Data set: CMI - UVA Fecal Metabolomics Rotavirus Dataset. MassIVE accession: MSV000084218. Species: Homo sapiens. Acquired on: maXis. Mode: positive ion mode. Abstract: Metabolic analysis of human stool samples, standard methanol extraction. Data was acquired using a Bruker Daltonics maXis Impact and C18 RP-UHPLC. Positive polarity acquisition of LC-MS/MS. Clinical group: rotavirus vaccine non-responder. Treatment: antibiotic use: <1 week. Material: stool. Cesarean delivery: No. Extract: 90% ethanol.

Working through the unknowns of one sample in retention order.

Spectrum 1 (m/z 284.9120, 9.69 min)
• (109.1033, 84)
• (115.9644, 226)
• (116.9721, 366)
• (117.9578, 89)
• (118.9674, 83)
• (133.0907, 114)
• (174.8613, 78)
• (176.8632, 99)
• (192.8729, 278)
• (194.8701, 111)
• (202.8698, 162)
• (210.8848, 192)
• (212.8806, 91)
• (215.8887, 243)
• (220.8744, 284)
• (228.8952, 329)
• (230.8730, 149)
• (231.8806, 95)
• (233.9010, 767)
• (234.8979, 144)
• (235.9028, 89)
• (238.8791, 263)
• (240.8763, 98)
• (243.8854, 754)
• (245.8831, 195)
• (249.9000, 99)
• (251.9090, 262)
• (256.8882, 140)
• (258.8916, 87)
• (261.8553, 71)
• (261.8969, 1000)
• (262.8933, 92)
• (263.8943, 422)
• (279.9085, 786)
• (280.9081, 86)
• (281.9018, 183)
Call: Likely inorganic or metal-containing ion.

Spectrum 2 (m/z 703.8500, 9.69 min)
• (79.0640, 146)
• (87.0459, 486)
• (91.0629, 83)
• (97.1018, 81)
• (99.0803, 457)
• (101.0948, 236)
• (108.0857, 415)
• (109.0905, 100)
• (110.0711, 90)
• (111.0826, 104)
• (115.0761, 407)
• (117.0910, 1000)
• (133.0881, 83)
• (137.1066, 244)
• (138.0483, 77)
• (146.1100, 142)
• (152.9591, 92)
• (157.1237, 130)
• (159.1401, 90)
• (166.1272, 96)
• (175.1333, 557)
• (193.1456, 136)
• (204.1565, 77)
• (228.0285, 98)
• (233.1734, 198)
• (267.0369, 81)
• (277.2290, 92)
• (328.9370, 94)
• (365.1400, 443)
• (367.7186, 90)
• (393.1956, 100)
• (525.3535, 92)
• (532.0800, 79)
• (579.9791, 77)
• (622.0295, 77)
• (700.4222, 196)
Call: Fragments with one fitting formula: 157.1237 C9H17O2+, 115.0761 C6H11O2+, 110.0711 C5H8N3+, 97.1018 C7H13+.

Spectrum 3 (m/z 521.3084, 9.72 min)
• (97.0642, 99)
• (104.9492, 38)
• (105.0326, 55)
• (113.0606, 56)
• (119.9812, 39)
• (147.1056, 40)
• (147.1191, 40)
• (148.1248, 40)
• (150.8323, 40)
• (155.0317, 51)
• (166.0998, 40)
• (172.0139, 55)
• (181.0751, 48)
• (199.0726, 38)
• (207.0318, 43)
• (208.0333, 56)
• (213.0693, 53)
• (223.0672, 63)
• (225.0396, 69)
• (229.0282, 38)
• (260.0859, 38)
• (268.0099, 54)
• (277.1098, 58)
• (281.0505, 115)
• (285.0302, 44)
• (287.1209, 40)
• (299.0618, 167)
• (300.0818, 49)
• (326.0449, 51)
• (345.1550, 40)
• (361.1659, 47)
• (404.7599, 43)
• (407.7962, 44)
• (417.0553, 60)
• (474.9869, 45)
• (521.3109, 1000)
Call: Fragments with one fitting formula: 113.0606 C6H9O2+.

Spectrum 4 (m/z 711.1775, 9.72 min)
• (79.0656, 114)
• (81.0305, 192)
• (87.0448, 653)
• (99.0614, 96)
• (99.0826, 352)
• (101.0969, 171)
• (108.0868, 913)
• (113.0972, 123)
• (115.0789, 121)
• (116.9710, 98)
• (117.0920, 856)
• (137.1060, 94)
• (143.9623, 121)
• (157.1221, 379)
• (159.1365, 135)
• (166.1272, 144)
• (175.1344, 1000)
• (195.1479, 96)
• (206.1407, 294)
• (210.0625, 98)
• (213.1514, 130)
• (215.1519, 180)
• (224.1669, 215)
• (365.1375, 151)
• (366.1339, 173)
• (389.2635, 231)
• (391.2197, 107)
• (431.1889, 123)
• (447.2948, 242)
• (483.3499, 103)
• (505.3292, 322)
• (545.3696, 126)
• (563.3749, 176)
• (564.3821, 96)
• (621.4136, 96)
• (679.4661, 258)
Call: Fragments with one fitting formula: 117.0920 C6H13O2+, 113.0972 C7H13O+, 101.0969 C6H13O+, 87.0448 C4H7O2+.

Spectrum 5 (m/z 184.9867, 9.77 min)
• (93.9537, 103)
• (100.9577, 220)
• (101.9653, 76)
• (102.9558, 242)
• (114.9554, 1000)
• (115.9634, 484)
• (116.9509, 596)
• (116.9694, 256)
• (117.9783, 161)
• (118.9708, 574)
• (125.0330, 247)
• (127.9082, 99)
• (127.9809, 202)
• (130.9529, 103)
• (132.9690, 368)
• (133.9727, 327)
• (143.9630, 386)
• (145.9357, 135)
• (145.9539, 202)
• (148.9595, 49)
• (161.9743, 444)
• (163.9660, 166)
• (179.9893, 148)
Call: Likely inorganic or metal-containing ion.

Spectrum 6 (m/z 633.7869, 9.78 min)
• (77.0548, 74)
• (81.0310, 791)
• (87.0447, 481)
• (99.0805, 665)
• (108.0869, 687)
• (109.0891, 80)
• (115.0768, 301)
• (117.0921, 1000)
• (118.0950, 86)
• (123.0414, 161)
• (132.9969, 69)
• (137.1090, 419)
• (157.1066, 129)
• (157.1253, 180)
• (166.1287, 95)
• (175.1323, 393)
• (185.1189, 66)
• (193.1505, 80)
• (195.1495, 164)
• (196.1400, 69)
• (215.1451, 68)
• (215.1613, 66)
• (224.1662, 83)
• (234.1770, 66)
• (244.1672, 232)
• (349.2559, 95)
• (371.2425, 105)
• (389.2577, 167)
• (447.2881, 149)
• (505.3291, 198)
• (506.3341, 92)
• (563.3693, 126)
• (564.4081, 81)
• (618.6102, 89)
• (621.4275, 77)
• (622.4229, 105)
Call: Fragments with one fitting formula: 117.0921 C6H13O2+, 115.0768 C6H11O2+, 87.0447 C4H7O2+.

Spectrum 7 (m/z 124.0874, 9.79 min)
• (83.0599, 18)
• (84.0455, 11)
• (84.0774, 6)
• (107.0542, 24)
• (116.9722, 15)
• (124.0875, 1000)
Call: The ion is C6H10N3+.

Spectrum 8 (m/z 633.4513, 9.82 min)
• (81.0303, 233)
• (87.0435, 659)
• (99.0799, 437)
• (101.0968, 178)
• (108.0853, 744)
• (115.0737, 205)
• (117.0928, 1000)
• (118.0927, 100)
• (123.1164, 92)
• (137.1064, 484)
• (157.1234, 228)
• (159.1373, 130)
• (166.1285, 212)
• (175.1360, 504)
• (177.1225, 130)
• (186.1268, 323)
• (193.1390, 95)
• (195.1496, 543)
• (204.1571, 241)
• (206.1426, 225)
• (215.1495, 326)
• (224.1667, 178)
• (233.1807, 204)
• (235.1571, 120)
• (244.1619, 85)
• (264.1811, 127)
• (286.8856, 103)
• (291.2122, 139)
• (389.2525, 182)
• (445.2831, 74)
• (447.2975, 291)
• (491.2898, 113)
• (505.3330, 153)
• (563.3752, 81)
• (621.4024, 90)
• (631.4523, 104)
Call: Fragments with one fitting formula: 157.1234 C9H17O2+, 123.1164 C9H15+, 101.0968 C6H13O+, 87.0435 C4H7O2+.

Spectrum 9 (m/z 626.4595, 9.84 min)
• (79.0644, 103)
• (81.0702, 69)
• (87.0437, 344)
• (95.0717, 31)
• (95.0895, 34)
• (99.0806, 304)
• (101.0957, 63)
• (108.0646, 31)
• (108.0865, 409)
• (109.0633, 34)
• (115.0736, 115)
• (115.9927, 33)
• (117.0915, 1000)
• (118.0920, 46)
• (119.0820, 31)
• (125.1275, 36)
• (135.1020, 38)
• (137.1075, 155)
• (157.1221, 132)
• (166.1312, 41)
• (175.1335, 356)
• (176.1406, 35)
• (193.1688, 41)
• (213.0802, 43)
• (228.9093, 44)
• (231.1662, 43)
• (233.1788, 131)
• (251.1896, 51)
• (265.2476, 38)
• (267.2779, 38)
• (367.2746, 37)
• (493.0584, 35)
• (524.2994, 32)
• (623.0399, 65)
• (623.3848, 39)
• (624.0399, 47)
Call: Fragments with one fitting formula: 137.1075 C8H13N2+, 87.0437 C4H7O2+, 81.0702 C6H9+.

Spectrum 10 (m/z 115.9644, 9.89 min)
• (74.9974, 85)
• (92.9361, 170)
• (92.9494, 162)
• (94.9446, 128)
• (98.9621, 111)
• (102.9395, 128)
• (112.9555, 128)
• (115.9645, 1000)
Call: Likely inorganic or metal-containing ion.

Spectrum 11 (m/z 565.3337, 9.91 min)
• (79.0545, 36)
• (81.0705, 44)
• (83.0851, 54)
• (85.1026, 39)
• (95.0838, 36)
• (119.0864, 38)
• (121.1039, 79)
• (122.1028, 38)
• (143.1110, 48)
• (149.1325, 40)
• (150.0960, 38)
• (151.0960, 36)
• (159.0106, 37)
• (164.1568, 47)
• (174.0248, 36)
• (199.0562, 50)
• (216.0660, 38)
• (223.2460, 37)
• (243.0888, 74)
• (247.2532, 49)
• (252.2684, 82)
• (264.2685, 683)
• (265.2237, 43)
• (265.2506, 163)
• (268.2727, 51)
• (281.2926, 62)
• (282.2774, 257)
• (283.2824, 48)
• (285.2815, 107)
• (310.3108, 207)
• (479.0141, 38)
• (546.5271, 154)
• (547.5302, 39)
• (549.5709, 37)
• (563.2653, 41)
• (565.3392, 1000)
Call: Fragments with one fitting formula: 149.1325 C11H17+, 119.0864 C9H11+, 83.0851 C6H11+, 81.0705 C6H9+, 79.0545 C6H7+.

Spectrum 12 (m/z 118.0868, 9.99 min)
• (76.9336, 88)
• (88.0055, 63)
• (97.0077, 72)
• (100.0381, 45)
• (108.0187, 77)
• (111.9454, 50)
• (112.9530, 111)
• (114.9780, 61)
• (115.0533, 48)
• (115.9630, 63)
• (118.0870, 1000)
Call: Best ion formula, uncertain: C5H12NO2+.

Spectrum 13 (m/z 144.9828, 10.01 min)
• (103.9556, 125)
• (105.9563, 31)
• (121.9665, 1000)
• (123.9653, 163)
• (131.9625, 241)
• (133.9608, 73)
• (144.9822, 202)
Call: Best ion formula, uncertain: C5H2N2NaS+. This spectrum alone may not be enough to confirm it. Some main peaks are unassigned, so the spectrum may be mixed.
